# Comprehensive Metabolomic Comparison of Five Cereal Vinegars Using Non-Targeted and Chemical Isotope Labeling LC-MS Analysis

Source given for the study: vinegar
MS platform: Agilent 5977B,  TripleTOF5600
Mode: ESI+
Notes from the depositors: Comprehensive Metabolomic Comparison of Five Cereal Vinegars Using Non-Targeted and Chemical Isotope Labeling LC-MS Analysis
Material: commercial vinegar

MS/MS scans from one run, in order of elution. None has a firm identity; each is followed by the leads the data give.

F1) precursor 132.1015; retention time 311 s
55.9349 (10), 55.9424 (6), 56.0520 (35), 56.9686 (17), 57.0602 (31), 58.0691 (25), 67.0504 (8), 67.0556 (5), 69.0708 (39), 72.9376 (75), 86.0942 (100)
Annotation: Composition C6H14NO2+; not identified further. Possibly formed in the source. Much of the strong signal is not assigned to this ion.

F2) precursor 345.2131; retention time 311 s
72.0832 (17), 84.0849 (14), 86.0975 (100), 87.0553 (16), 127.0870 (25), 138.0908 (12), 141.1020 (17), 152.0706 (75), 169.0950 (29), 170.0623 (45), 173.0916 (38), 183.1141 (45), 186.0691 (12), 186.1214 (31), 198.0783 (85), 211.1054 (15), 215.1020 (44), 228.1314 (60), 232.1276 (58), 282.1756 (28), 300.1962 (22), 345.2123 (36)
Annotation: Tentatively Ile-Asn-Val, CCC(C)C(N)C(=O)NC(CC(N)=O)C(=O)NC(C(=O)O)C(C)C or a related isomer (C15H28N4O5, [M+H]+). Likely class: Polypeptides.
Annotated peaks: m/z 86.0975 C5H12N+ | m/z 87.0553 C3H7N2O+ | m/z 127.0870 C6H11N2O+ | m/z 138.0908 C8H12NO+ | m/z 141.1020 C7H13N2O+ | m/z 152.0706 C8H10NO2+ | m/z 173.0916 C7H13N2O3+ | m/z 183.1141 C9H15N2O2+ | m/z 186.0691 C12H10O2+• | m/z 198.0783 C12H10N2O+• | m/z 211.1054 C5H15N4O5+ | m/z 215.1020 C9H15N2O4+ | m/z 345.2123 C15H29N4O5+ (precursor)
Possible structures for C15H28N4O5 [M+H]+ (probability): Ile-Asn-Val, CCC(C)C(N)C(=O)NC(CC(N)=O)C(=O)NC(C(=O)O)C(C)C, p=0.38 | Leu-Asn-Val, CC(C)CC(N)C(=O)NC(CC(N)=O)C(=O)NC(C(=O)O)C(C)C, p=0.07 | none of these, p=0.55

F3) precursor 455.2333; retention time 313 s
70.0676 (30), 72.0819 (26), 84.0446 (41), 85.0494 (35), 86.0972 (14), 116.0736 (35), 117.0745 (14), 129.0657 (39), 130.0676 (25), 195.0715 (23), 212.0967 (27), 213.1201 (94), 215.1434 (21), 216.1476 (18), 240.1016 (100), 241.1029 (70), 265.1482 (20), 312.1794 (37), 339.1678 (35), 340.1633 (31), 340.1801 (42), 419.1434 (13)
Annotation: C20H32N5O7+; most likely C20H31N5O7 as [M+H]+. No structure assigned. The selected precursor is its M+1 isotope peak.
